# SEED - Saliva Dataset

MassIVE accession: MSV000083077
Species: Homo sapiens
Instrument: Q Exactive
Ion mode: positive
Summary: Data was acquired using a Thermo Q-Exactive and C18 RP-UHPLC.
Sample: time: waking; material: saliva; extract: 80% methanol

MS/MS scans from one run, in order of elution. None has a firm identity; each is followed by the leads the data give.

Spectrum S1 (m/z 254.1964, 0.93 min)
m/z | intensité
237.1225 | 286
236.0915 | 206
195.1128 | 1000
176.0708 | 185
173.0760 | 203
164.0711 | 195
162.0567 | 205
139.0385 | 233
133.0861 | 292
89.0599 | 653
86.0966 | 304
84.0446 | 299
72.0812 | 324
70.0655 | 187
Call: Best ion formula, uncertain: C11H28NO5+. This scan alone may not settle the call.

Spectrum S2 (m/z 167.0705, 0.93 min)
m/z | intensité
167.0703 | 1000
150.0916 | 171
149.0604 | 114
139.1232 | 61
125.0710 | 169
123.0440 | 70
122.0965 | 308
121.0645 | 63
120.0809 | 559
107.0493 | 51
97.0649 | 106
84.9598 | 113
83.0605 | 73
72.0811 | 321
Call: Precursor loses H2O to 149.0604, CH2O2 to 121.0645. By mass alone: 125.0710 C6H9N2O+, 123.0440 C7H7O2+, 121.0645 C8H9O+, 107.0493 C7H7O+, 97.0649 C6H9O+. Formula: undetermined. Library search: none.

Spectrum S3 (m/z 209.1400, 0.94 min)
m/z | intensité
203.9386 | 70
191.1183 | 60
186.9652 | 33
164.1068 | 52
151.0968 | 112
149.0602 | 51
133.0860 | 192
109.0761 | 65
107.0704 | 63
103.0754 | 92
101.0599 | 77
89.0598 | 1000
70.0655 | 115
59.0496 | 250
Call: By mass alone: 164.1068 C10H14NO+, 151.0968 C6H15O4+, 133.0860 C6H13O3+, 109.0761 C6H9N2+, 107.0704 C4H11O3+, 103.0754 C5H11O2+, 89.0598 C4H9O2+, 70.0655 C4H8N+, 59.0496 C3H7O+. Formula: undetermined. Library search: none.

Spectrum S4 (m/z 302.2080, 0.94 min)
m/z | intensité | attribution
213.1599 | 253 | C11H21N2O2+ (C3H7NO2 lost)
202.1400 | 36 | 
189.1227 | 76 | C8H17N2O3+
185.1649 | 816 | C10H21N2O+
97.0482 | 35 | 
86.0966 | 1000 | C5H12N+
84.0806 | 40 | C5H10N+
72.0811 | 585 | C4H10N+
70.0654 | 136 | C4H8N+
65.0497 | 30 | 
Call: [M+H]+ of C14H27N3O4; a weak lead is Ile-Val-Ala, CCC(C)C(N)C(=O)NC(C(=O)NC(C)C(=O)O)C(C)C or something close to it.
Ranked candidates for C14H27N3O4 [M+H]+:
  Ile-Val-Ala, CCC(C)C(N)C(=O)NC(C(=O)NC(C)C(=O)O)C(C)C 0.24
  Val-Ile-Ala, CCC(C)C(NC(=O)C(N)C(C)C)C(=O)NC(C)C(=O)O 0.04
  Leu-Val-Ala, CC(C)CC(N)C(=O)NC(C(=O)NC(C)C(=O)O)C(C)C 0.03
  something else 0.69

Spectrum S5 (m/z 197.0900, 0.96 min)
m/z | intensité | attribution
197.0932 | 1000 | C9H13N2O3+ (precursor)
179.1179 | 429 | 
179.0825 | 358 | C9H11N2O2+ (H2O lost)
174.9851 | 300 | 
151.1234 | 68 | 
151.0868 | 966 | C8H11N2O+ (CH2O2 lost)
151.0753 | 185 | 
139.0388 | 84 | C7H7O3+ (C2H6N2 lost)
137.1067 | 105 | 
134.0965 | 317 | 
123.0919 | 301 | C7H11N2+ (C2H2O3 lost)
122.0837 | 83 | 
72.0811 | 70 | C4H10N+
70.0655 | 78 | C4H8N+
Call: Likely formula C9H12N2O3 ([M+H]+, ion C9H13N2O3+).

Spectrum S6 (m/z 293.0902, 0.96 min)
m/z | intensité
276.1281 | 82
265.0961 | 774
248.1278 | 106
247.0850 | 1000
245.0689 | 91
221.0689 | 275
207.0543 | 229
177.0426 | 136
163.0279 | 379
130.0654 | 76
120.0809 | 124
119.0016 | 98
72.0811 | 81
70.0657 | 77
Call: Precursor loses CO to 265.0961, CH2O2 to 247.0850. By mass alone: 130.0654 C9H8N+, 120.0809 C8H10N+, 72.0811 C4H10N+, 70.0657 C4H8N+. Formula: undetermined. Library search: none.

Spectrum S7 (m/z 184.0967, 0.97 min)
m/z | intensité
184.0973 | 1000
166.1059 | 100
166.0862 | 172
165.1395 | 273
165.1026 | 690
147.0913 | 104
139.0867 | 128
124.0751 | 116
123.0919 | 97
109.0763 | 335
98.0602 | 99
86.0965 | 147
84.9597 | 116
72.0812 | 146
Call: Likely formula C9H13NO3 ([M+H]+, ion C9H14NO3+).

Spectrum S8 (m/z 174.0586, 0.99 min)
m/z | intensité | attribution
174.0551 | 602 | 
159.1045 | 223 | 
132.0809 | 705 | 
130.0329 | 185 | C5H8NOS+ (C2H4O lost)
118.0655 | 186 | 
108.8962 | 150 | 
104.0529 | 1000 | C4H10NS+ (C3H2O2 lost)
82.0408 | 150 | 
70.0656 | 296 | C4H8N+
69.9346 | 137 | 
61.0111 | 215 | C2H5S+
56.0500 | 353 | C3H6N+
55.0183 | 122 | C3H3O+
Call: Composition C7H12NO2S+; not identified further.
Ranked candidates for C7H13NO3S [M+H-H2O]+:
  N-acetyl-dl-methionine, CSCCC(NC(C)=O)C(=O)O 0.30
  something else 0.70

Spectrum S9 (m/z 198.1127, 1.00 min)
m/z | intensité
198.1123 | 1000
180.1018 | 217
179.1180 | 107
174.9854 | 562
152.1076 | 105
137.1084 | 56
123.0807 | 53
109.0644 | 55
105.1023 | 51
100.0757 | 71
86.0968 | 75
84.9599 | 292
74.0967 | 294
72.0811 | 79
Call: Composition C10H16NO3+; not identified further.

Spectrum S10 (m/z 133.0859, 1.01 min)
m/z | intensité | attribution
133.0856 | 45 | C6H13O3+ (precursor)
105.0699 | 90 | 
105.0528 | 26 | 
104.0497 | 26 | 
92.9001 | 101 | 
91.0541 | 18 | 
89.0598 | 1000 | C4H9O2+ (C2H4O lost)
87.0555 | 24 | 
87.0263 | 174 | 
86.0965 | 70 | 
85.0286 | 20 | 
74.0239 | 63 | 
72.9374 | 47 | 
61.0111 | 99 | 
Call: Likely formula C6H12O3 ([M+H]+, ion C6H13O3+).
Ranked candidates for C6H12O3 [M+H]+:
  Paraldehyde, CC1OC(C)OC(C)O1 0.32
  9-Crown-3, C1COCCOCCO1 0.21
  2-(2-ethenoxyethoxy)ethanol, C=COCCOCCO 0.07
  something else 0.40

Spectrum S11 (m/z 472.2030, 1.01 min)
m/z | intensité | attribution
391.1621 | 32 | 
294.1444 | 51 | C14H20N3O4+
246.1440 | 57 | 
229.1193 | 59 | C10H17N2O4+
227.0667 | 33 | 
181.0611 | 43 | C8H9N2O3+
133.0608 | 862 | C4H9N2O3+
88.0395 | 19 | 
87.0999 | 20 | 
87.0553 | 169 | C3H7N2O+
86.0966 | 1000 | C5H12N+
84.0447 | 60 | C4H6NO+
70.0655 | 44 | C4H8N+
70.0290 | 60 | C3H4NO+
Call: Best ion formula, uncertain: C19H30N5O9+.
Ranked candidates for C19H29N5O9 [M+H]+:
  CC(C)CC(NC(=O)C(CC(=O)O)NC(=O)C1CCC(=O)N1)C(=O)NC(CC(N)=O)C(=O)O (in silico) 0.15
  something else 0.85

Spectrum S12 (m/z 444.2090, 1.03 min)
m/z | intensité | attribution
294.1438 | 28 | 
266.1490 | 51 | 
246.1451 | 84 | C10H20N3O4+
229.1173 | 49 | 
183.1130 | 16 | 
181.0609 | 26 | 
133.0608 | 947 | C4H9N2O3+
126.0552 | 24 | 
87.0999 | 28 | 
87.0554 | 174 | C3H7N2O+
86.0966 | 1000 | C5H12N+
84.0444 | 16 | 
70.0655 | 72 | C4H8N+
70.0293 | 26 | 
Call: Likely formula C18H29N5O8 ([M+H]+, ion C18H30N5O8+).
Ranked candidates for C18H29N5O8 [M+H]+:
  CC(C)CC(NC(=O)C(CO)NC(=O)C1CCC(=O)N1)C(=O)NC(CC(N)=O)C(=O)O (in silico) 0.16
  something else 0.84

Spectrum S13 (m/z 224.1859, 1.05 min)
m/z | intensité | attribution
207.1130 | 285 | 
206.0808 | 79 | 
187.8150 | 45 | 
179.1182 | 58 | 
178.0868 | 50 | 
177.1388 | 54 | 
155.0816 | 246 | 
147.0922 | 54 | 
138.9577 | 44 | 
136.9594 | 48 | 
136.0759 | 200 | 
127.0869 | 86 | 
123.0452 | 51 | 
70.0655 | 1000 | C4H8N+
Call: Best ion formula, uncertain: C10H26NO4+. This scan alone may not settle the call.
Ranked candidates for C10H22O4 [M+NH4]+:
  Triethylene glycol monobutyl ether, CCCCOCCOCCOCCO 0.10
  something else 0.90

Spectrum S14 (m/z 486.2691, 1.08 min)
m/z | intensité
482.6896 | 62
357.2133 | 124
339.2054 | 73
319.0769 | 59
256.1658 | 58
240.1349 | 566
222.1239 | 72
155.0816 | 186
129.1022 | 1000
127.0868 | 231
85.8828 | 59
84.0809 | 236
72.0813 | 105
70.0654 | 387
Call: By mass alone: 155.0816 C7H11N2O2+, 129.1022 C6H13N2O+, 127.0868 C6H11N2O+, 84.0809 C5H10N+, 72.0813 C4H10N+, 70.0654 C4H8N+. Formula: undetermined. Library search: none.

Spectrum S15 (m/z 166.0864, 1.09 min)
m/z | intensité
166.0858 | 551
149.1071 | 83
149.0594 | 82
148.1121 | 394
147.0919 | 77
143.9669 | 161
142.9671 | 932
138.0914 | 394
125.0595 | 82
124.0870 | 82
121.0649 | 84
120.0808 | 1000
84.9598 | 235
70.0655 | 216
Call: Composition C9H12NO2+; not identified further.

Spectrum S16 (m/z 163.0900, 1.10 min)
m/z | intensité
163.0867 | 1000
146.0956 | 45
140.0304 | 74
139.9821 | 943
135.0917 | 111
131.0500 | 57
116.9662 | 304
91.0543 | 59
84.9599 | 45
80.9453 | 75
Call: Formula: undetermined. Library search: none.

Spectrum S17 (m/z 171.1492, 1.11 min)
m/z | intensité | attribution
171.1493 | 1000 | C9H19N2O+ (precursor)
148.9771 | 494 | 
148.0182 | 109 | 
130.9664 | 153 | 
125.9611 | 137 | 
125.0597 | 114 | 
112.0757 | 39 | C6H10NO+ (C3H9N lost)
111.0442 | 294 | 
89.9401 | 40 | 
89.0710 | 940 | C3H9N2O+ (C6H10 lost)
83.0856 | 202 | C6H11+ (C3H8N2O lost)
83.0492 | 117 | C5H7O+ (C4H12N2 lost)
72.0447 | 644 | C3H6NO+ (C6H13N lost)
55.0548 | 59 | C4H7+
Call: [M+H]+ of C9H18N2O; best candidate, uncertain: 3-Cyclohexyl-1,1-dimethylurea, CN(C)C(=O)NC1CCCCC1.
Ranked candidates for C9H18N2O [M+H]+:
  3-Cyclohexyl-1,1-dimethylurea, CN(C)C(=O)NC1CCCCC1 0.59
  N,N,4,4,6-pentamethyl-5,6-dihydro-1,3-oxazin-2-amine, CC1CC(C)(C)N=C(N(C)C)O1 0.03
  something else 0.38

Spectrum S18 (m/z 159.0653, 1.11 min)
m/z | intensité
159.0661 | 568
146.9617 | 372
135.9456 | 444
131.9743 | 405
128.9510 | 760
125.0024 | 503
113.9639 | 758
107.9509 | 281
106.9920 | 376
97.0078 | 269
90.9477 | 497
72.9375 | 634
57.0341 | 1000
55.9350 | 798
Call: Best ion formula, uncertain: C7H11O4+. This scan alone may not settle the call. Some main peaks are unassigned, so the spectrum may be mixed.

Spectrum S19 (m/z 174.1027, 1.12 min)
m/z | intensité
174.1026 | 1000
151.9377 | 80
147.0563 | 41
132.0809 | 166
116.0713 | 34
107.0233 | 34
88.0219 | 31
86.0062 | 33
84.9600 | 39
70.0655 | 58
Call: Likely formula C10H11N3 ([M+H]+, ion C10H12N3+).

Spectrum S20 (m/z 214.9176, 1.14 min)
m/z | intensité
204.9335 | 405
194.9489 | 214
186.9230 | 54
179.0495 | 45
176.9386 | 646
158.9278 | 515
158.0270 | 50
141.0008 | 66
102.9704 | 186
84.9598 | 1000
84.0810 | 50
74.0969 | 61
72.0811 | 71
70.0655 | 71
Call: Likely inorganic or metal-containing ion.

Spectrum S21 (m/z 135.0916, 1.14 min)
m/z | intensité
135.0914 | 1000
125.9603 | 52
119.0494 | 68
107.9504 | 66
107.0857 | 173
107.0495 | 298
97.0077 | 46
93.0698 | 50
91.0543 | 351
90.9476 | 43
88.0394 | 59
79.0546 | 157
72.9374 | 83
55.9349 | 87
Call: Composition C8H11N2+; not identified further. This scan alone may not settle the call.

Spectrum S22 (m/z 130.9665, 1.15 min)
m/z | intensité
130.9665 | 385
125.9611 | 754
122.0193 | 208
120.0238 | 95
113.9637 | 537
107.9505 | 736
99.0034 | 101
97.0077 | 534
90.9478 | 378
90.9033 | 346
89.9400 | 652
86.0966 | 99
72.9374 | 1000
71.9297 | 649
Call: Reads as iron adduct ion (FeC2H5NO2+).

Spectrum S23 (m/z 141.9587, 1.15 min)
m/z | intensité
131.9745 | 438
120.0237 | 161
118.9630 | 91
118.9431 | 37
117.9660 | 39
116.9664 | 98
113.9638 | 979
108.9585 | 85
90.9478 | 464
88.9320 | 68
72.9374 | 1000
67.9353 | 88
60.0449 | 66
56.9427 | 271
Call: Likely inorganic or metal-containing ion.

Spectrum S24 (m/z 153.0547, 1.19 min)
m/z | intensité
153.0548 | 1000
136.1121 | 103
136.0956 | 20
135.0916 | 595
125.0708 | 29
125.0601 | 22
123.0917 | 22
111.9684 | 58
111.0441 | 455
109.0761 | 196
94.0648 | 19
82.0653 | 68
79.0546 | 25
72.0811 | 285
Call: Composition C8H9O3+; not identified further.

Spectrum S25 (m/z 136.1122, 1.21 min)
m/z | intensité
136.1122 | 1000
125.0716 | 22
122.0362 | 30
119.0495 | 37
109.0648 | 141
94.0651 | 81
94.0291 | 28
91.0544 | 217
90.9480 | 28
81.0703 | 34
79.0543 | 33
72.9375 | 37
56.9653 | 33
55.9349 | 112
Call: Composition C9H14N+; not identified further.

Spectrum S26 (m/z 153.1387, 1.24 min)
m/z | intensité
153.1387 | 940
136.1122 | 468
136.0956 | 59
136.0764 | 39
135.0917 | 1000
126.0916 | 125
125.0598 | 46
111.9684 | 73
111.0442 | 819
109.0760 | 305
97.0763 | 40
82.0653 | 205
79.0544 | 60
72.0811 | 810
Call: Composition C9H17N2+; not identified further.

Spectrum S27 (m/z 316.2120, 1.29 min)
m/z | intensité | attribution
316.2127 | 1000 | C16H30NO5+ (precursor)
216.1237 | 838 | C10H18NO4+
184.1706 | 67 | C11H22NO+
176.0921 | 276 | C7H14NO4+
173.9386 | 61 | 
159.0655 | 226 | C7H11O4+
129.1016 | 81 | 
86.0965 | 135 | C5H12N+
84.0808 | 97 | C5H10N+
72.0814 | 56 | C4H10N+
57.9414 | 46 | 
Call: [M+H]+ of C16H29NO5; best candidate, uncertain: COC(=O)CCC(=O)OCCN1C(C)(C)CC(O)CC1(C)C.
Ranked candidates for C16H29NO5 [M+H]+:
  COC(=O)CCC(=O)OCCN1C(C)(C)CC(O)CC1(C)C 0.62
  C=C(CC(=O)OC)OOCCN1C(C)(C)CC(O)CC1(C)C 0.06
  COC(=O)CCC(=O)OCCN1C(C)(C)CCC(O)C1(C)C 0.03
  something else 0.29

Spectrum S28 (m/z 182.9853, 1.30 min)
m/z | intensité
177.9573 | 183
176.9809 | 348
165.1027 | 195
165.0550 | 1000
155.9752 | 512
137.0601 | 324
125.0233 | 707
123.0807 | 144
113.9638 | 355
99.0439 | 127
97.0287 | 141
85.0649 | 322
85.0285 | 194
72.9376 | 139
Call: Reads as iron adduct ion (FeC5H7N2O2+). This scan alone may not settle the call.

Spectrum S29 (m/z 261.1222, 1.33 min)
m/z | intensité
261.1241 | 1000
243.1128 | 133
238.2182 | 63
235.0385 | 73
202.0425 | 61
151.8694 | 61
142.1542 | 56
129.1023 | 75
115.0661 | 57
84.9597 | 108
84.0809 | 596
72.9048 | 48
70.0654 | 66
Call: Precursor loses H2O to 243.1128. By mass alone: 129.1023 C6H13N2O+, 84.0809 C5H10N+, 70.0654 C4H8N+. Formula: undetermined. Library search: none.
